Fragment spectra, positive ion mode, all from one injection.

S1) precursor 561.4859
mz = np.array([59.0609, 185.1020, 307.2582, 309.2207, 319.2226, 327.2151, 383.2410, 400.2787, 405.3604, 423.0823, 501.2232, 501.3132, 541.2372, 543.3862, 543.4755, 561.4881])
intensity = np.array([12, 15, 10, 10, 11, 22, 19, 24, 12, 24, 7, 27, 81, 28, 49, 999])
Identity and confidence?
Tentative composition C31H65N2O6+. Another ion of the same compound would help confirm this. RT = 188 s

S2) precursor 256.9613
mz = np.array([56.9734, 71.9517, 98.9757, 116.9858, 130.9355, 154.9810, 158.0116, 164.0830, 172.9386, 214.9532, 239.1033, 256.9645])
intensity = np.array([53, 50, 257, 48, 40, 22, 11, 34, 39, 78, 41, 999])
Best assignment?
Likely inorganic or metal-containing ion. RT = 219 s

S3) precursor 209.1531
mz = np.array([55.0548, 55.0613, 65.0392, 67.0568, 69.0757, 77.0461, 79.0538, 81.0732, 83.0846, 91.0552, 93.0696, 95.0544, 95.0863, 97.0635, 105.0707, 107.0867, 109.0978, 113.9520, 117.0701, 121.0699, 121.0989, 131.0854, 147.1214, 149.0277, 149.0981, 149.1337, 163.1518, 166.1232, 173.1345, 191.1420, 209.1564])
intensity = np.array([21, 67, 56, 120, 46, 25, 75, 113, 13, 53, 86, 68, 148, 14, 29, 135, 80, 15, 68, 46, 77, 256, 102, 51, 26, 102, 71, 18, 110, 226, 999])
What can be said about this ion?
Losses from the precursor: H2O to 191.1420. Candidate ion formulas, none certain: C13H21O2+ (score 0.87, explains 49%). Assuming C13H21O2+: peaks explained: 191.1420 C13H19O+, 149.1337 C11H17+, 131.0854 C10H11+, 107.0867 C8H11+, 105.0707 C8H9+, 97.0635 C6H9O+, 95.0863 C7H11+, 93.0696 C7H9+, 91.0552 C7H7+, 83.0846 C6H11+, 79.0538 C6H7+, 65.0392 C5H5+, 55.0548 C4H7+. RT = 198 s

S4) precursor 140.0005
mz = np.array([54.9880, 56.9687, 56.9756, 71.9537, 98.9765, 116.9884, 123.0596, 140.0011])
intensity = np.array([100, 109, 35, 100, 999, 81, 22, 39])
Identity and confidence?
Likely inorganic or metal-containing ion. RT = 226 s

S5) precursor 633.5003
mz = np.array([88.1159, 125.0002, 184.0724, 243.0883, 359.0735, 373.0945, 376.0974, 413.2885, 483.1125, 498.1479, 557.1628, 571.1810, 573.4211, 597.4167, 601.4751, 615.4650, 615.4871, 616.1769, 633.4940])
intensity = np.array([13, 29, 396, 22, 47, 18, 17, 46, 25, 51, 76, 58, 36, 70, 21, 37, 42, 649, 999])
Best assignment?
The ion is C34H70N2O6P+. RT = 236 s

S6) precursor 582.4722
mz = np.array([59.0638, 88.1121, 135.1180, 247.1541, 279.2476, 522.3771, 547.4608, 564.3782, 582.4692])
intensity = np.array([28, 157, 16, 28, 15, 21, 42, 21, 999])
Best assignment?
Small ions: 135.1180 C10H15+, 88.1121 C5H14N+. Candidate ion formulas, none certain: C34H64NO6+ (score 0.26, explains 61%). RT = 233 s

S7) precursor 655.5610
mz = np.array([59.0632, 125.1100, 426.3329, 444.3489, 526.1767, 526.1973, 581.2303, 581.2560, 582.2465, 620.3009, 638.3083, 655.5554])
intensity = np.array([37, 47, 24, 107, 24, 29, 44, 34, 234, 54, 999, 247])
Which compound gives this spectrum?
The ion is C38H75N2O6+. Another ion of the same compound would help confirm this. Much of the strong signal is not assigned to this ion. RT = 182 s

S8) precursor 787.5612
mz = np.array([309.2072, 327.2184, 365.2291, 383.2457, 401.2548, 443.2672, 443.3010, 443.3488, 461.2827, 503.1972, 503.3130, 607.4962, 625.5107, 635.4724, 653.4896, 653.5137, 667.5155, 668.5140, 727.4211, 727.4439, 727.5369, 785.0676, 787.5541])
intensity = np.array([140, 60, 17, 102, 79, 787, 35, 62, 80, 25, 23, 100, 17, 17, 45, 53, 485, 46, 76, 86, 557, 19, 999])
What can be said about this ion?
Losses from the precursor: C2H4O2 to 727.5369, C6H12O6 to 607.4962. RT = 195 s

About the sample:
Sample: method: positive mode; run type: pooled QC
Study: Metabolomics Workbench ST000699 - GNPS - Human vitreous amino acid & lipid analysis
Tags: Metabolomics Workbench, ST000699, MS analysis
